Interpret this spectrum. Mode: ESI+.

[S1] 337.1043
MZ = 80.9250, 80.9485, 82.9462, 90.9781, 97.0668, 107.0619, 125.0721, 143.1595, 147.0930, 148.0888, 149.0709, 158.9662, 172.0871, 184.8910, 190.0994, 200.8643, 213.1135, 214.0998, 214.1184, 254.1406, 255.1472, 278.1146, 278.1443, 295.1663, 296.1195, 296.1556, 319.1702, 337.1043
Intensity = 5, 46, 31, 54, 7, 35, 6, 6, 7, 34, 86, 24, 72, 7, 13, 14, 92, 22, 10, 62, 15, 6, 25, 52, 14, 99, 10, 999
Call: Best ion formula, uncertain: C18H18NaO5+. This scan alone may not settle the call. Retention time: 466 s.

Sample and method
Source given for the study: drinking fountain
Mass spectrometer: Q Exactive
Preparation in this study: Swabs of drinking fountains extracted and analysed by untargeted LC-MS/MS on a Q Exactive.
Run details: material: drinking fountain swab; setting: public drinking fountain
Data set: Wide MS Course Human Habitat Group 5
